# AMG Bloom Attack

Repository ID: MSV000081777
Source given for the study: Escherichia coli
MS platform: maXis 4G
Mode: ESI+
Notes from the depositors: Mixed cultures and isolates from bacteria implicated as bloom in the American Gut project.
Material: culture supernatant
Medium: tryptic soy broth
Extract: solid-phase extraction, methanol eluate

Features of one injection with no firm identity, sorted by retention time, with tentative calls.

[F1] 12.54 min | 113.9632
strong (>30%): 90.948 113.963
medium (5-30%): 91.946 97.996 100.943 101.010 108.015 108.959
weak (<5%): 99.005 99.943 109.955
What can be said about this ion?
Likely inorganic or metal-containing ion. Estimated probability 0.80.

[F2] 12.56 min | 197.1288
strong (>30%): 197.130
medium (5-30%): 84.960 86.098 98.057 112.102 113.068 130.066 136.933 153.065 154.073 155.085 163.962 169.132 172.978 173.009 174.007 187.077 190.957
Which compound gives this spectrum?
Ion formula probably C10H17N2O2+.

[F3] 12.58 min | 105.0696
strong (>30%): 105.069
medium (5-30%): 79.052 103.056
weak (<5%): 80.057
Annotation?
Ion formula C8H9+; adduct and structure open. This scan alone may not settle the call.

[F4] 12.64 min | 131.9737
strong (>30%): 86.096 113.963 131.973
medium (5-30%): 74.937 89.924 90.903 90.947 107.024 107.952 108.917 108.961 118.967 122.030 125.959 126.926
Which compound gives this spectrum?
Likely inorganic or metal-containing ion. Estimated probability 0.80.

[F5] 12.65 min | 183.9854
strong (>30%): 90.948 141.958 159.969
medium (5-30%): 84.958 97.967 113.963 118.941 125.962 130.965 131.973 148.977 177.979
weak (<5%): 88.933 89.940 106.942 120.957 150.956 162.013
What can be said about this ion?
Likely inorganic or metal-containing ion. Estimated probability 0.80.

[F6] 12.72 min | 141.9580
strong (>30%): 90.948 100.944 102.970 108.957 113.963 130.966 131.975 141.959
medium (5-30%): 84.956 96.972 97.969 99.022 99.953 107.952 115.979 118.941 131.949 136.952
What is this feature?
Likely inorganic or metal-containing ion. This scan alone may not settle the call. Estimated probability 0.78.

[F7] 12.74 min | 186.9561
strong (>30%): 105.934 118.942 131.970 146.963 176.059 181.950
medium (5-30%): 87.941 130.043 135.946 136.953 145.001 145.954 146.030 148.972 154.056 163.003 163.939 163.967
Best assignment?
Likely inorganic or metal-containing ion. This scan alone may not settle the call. Estimated probability 0.78.

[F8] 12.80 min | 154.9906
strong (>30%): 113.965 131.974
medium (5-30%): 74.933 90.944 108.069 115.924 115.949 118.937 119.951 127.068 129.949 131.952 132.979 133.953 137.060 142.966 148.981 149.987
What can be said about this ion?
Likely inorganic or metal-containing ion. Estimated probability 0.80.

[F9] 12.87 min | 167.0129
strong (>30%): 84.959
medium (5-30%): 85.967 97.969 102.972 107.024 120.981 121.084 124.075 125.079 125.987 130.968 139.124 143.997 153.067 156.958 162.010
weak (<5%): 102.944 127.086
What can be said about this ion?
Likely inorganic or metal-containing ion. Estimated probability 0.80.

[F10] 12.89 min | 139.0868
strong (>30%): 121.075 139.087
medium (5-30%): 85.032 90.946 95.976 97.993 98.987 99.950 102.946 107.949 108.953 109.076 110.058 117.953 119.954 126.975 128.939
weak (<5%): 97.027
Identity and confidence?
Ion C7H11N2O+, likely [M+H]+ of C7H10N2O; structure open.

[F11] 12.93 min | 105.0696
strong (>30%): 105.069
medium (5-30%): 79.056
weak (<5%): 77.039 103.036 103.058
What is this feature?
Ion formula probably C8H9+.

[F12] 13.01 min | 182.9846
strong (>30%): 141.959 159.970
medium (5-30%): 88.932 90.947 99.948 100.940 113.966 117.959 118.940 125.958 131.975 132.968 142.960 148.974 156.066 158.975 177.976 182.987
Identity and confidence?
Likely inorganic or metal-containing ion. Estimated probability 0.80.
